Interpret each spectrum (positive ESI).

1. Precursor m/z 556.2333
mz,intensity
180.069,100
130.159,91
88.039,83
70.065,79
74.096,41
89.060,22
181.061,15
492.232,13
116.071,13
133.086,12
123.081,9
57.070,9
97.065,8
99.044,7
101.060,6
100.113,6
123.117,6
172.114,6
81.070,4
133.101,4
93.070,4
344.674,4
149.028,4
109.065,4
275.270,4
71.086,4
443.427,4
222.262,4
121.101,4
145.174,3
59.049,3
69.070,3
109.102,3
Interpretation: By mass alone: 130.159 C8H20N+, 123.117 C9H15+, 116.071 C5H10NO2+, 101.060 C5H9O2+, 100.113 C6H14N+, 97.065 C6H9O+, 89.060 C4H9O2+, 88.039 C3H6NO2+, 74.096 C4H12N+, 70.065 C4H8N+, 57.070 C4H9+. Often a marker: 89.060 (polyethylene glycol unit), 70.065 (proline immonium); isomers are possible. Observed at 6.0 min.

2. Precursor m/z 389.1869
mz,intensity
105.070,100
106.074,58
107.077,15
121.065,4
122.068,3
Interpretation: Ranked ion formulas (unconfirmed): C24H25N2O3+, score 0.55. The first would be C24H24N2O3 as [M+H]+. Under C24H25N2O3+: assigned ions: 121.065 C8H9O+, 105.070 C8H9+. Observed at 6.3 min.

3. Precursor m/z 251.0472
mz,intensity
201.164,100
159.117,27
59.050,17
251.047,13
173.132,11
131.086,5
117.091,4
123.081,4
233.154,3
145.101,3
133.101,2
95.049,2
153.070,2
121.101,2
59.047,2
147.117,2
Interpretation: By mass alone: 131.086 C10H11+, 59.050 C3H7O+. Observed at 6.4 min.

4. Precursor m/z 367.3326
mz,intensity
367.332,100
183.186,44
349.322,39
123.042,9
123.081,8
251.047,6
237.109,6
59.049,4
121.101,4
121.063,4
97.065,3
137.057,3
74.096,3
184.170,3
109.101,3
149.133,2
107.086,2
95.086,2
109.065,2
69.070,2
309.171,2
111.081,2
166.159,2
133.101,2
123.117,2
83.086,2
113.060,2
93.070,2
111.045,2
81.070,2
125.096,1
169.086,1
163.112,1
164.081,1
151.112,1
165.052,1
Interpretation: [M+H]+ of C22H42N2O2, probably 1,13-diazacyclotetracosane-2,14-dione, O=C1CCCCCCCCCCNC(=O)CCCCCCCCCCN1. Observed at 6.6 min.
Annotated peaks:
- m/z 367.332 precursor
- m/z 349.322 C22H41N2O+ (H2O lost)
- m/z 184.170 C11H22NO+
- m/z 183.186 C11H23N2+
- m/z 166.159 C11H20N+
- m/z 149.133 C11H17+
- m/z 133.101 C10H13+
- m/z 123.117 C9H15+
- m/z 123.081 C8H11O+
- m/z 121.101 C9H13+
- m/z 113.060 C6H9O2+
- m/z 111.081 C7H11O+
- m/z 109.101 C8H13+
- m/z 109.065 C7H9O+
- m/z 107.086 C8H11+
- m/z 97.065 C6H9O+
- m/z 95.086 C7H11+
- m/z 83.086 C6H11+
- m/z 74.096 C4H12N+
- m/z 69.070 C5H9+
- m/z 59.049 C3H7O+
Possible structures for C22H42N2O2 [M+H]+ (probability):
- 1,13-diazacyclotetracosane-2,14-dione, O=C1CCCCCCCCCCNC(=O)CCCCCCCCCCN1 (72%)
- something else (28%)

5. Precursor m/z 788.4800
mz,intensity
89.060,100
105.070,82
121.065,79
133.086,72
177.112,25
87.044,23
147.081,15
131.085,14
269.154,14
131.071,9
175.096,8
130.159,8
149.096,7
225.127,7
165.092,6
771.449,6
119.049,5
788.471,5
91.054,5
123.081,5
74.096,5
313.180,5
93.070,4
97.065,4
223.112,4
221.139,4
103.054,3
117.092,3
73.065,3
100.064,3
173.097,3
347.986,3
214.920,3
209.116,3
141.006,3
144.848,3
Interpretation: C40H70NO14+; most likely C40H66O14 as [M+NH4]+. No structure assigned. Observed at 6.9 min.
Annotated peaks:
- m/z 788.471 precursor
- m/z 771.449 C40H67O14+ (NH3 lost)
- m/z 313.180 C20H25O3+
- m/z 269.154 C18H21O2+
- m/z 225.127 C16H17O+
- m/z 223.112 C16H15O+
- m/z 177.112 C8H17O4+
- m/z 175.096 C8H15O4+
- m/z 165.092 C10H13O2+
- m/z 149.096 C10H13O+
- m/z 147.081 C10H11O+
- m/z 133.086 C6H13O3+
- m/z 131.085 C10H11+
- m/z 131.071 C6H11O3+
- m/z 123.081 C8H11O+
- m/z 121.065 C8H9O+
- m/z 119.049 C8H7O+
- m/z 105.070 C8H9+
- m/z 97.065 C6H9O+
- m/z 93.070 C7H9+
- m/z 91.054 C7H7+
- m/z 89.060 C4H9O2+
- m/z 87.044 C4H7O2+

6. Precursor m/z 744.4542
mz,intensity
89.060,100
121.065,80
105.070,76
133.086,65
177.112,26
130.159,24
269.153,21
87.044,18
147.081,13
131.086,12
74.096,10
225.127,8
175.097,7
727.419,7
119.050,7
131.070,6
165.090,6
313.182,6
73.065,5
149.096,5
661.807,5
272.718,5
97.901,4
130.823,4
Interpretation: Ion formula probably C38H66NO13+. Observed at 6.9 min.
Annotated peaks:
- m/z 269.153 C18H21O2+
- m/z 225.127 C16H17O+
- m/z 177.112 C8H17O4+
- m/z 175.097 C8H15O4+
- m/z 165.090 C10H13O2+
- m/z 149.096 C10H13O+
- m/z 147.081 C10H11O+
- m/z 133.086 C6H13O3+
- m/z 131.086 C10H11+
- m/z 131.070 C6H11O3+
- m/z 121.065 C8H9O+
- m/z 119.050 C8H7O+
- m/z 105.070 C8H9+
- m/z 89.060 C4H9O2+
- m/z 87.044 C4H7O2+
- m/z 73.065 C4H9O+

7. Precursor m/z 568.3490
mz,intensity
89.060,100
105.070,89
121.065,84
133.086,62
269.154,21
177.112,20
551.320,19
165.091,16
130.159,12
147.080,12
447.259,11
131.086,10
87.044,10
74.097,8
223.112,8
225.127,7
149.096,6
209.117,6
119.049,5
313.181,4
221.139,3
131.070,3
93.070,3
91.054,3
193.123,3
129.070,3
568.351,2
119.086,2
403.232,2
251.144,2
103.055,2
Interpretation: C30H50NO9+; most likely C30H46O9 as [M+NH4]+. No structure assigned. Observed at 6.9 min.
Annotated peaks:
- m/z 568.351 precursor
- m/z 551.320 C30H47O9+ (NH3 lost)
- m/z 447.259 C22H39O9+
- m/z 269.154 C18H21O2+
- m/z 225.127 C16H17O+
- m/z 223.112 C16H15O+
- m/z 209.117 C12H17O3+
- m/z 177.112 C8H17O4+
- m/z 165.091 C10H13O2+
- m/z 149.096 C10H13O+
- m/z 147.080 C10H11O+
- m/z 133.086 C6H13O3+
- m/z 131.086 C10H11+
- m/z 121.065 C8H9O+
- m/z 119.049 C8H7O+
- m/z 105.070 C8H9+
- m/z 89.060 C4H9O2+
- m/z 87.044 C4H7O2+
Possible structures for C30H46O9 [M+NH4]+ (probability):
- CC(c1ccccc1)c1ccc(OCCOCCOCCOCCOCCOCCOCCOCCO)cc1 (in silico) (10%)
- something else (90%)

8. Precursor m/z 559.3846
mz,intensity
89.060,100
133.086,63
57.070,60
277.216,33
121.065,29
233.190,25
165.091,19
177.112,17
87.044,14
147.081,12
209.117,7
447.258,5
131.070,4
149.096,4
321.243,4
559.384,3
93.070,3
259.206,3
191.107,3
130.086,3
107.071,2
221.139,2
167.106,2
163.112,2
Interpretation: [M+H]+ of C30H54O9, probably Anapoe-X-114, CC(C)(C)CC(C)(C)c1ccc(OCCOCCOCCOCCOCCOCCOCCOCCO)cc1. Likely class: Benzene and substituted derivatives. Observed at 8.3 min.
Annotated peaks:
- m/z 559.384 precursor
- m/z 447.258 C22H39O9+
- m/z 321.243 C20H33O3+
- m/z 277.216 C18H29O2+
- m/z 233.190 C16H25O+
- m/z 209.117 C12H17O3+
- m/z 177.112 C8H17O4+
- m/z 165.091 C10H13O2+
- m/z 149.096 C10H13O+
- m/z 147.081 C10H11O+
- m/z 133.086 C6H13O3+
- m/z 131.070 C6H11O3+
- m/z 121.065 C8H9O+
- m/z 89.060 C4H9O2+
- m/z 87.044 C4H7O2+
- m/z 57.070 C4H9+
Possible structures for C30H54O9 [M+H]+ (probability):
- Anapoe-X-114, CC(C)(C)CC(C)(C)c1ccc(OCCOCCOCCOCCOCCOCCOCCOCCO)cc1 (70%)
- something else (30%)

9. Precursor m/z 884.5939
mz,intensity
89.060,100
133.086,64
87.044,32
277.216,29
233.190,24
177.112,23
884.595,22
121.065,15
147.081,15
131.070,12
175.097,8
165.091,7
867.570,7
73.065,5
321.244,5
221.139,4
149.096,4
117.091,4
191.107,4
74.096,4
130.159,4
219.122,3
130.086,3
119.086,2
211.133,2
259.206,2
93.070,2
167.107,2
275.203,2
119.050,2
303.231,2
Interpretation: C44H86NO16+; most likely C44H82O16 as [M+NH4]+. No structure assigned. Observed at 9.0 min.
Annotated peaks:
- m/z 884.595 precursor
- m/z 867.570 C44H83O16+ (NH3 lost)
- m/z 321.244 C20H33O3+
- m/z 277.216 C18H29O2+
- m/z 233.190 C16H25O+
- m/z 221.139 C10H21O5+
- m/z 191.107 C12H15O2+
- m/z 177.112 C8H17O4+
- m/z 175.097 C8H15O4+
- m/z 165.091 C10H13O2+
- m/z 149.096 C10H13O+
- m/z 147.081 C10H11O+
- m/z 133.086 C6H13O3+
- m/z 131.070 C6H11O3+
- m/z 121.065 C8H9O+
- m/z 117.091 C6H13O2+
- m/z 89.060 C4H9O2+
- m/z 87.044 C4H7O2+
- m/z 73.065 C4H9O+
Possible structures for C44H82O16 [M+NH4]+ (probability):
- CC(C)(C)CC(C)(C)c1ccc(OCCOCCOCCOCCOCCOCCOCCOCCOCCOCCOCCOCCOCCOCCOCCO)cc1 (41%)
- something else (59%)

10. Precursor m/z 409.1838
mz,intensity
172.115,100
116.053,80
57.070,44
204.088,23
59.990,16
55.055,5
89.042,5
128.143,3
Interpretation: By mass alone: 57.070 C4H9+, 55.055 C4H7+. Observed at 10.8 min.

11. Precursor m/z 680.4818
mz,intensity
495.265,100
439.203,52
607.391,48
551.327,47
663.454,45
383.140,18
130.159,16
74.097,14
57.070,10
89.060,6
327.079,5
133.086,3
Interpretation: [M+NH4]+ of C42H63O4P, probably Tris(2,4-di-tert-butylphenyl)phosphate, CC(C)(C)c1ccc(OP(=O)(Oc2ccc(C(C)(C)C)cc2C(C)(C)C)Oc2ccc(C(C)(C)C)cc2C(C)(C)C)c(C(C)(C)C)c1. Likely class: Organic phosphoric acids and derivatives. Observed at 11.6 min.
Annotated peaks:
- m/z 663.454 C42H64O4P+ (NH3 lost)
- m/z 607.391 C38H56O4P+ (C4H11N lost)
- m/z 551.327 C34H48O4P+
- m/z 495.265 C30H40O4P+
- m/z 439.203 C26H32O4P+
- m/z 383.140 C22H24O4P+
- m/z 57.070 C4H9+
Possible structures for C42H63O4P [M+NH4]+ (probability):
- Tris(2,4-di-tert-butylphenyl)phosphate, CC(C)(C)c1ccc(OP(=O)(Oc2ccc(C(C)(C)C)cc2C(C)(C)C)Oc2ccc(C(C)(C)C)cc2C(C)(C)C)c(C(C)(C)C)c1 (83%)
- something else (17%)

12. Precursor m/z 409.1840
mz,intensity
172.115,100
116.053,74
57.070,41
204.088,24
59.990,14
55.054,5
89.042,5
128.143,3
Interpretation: By mass alone: 57.070 C4H9+, 55.054 C4H7+. Observed at 11.6 min.

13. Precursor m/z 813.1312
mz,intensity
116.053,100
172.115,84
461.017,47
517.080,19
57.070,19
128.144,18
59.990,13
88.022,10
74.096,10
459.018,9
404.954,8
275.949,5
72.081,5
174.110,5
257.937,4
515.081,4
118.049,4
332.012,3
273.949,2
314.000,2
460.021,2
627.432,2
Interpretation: By mass alone: 128.144 C8H18N+, 74.096 C4H12N+, 57.070 C4H9+. Observed at 11.7 min.

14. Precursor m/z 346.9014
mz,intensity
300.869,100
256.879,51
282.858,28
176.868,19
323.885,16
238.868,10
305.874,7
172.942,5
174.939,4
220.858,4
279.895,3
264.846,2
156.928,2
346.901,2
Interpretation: Reads as inorganic or metal-containing ion. Observed at 11.8 min.

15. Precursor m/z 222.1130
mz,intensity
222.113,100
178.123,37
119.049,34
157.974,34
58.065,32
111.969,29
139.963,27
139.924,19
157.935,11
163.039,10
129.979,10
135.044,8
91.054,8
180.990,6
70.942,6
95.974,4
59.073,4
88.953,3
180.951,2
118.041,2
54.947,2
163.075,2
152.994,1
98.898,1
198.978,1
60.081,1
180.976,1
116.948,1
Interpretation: Ion formula C12H16NO3+; adduct and structure open. Observed at 11.8 min.

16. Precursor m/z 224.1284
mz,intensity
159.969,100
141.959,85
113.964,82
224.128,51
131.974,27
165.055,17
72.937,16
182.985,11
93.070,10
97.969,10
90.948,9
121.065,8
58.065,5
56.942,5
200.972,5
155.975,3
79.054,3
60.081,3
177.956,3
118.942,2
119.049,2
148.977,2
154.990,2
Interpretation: Ion formula C12H18NO3+; adduct and structure open. A better scan would help confirm this. Much of the strong signal is not assigned to this ion. Observed at 12.0 min.

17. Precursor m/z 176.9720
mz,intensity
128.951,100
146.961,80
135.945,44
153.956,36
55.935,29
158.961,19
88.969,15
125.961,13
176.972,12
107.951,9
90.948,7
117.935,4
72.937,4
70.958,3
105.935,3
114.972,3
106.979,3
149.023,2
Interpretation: Reads as inorganic or metal-containing ion. Observed at 12.7 min.

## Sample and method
Study organism: Cyanobacteria
Mass spectrometer: Q Exactive
Study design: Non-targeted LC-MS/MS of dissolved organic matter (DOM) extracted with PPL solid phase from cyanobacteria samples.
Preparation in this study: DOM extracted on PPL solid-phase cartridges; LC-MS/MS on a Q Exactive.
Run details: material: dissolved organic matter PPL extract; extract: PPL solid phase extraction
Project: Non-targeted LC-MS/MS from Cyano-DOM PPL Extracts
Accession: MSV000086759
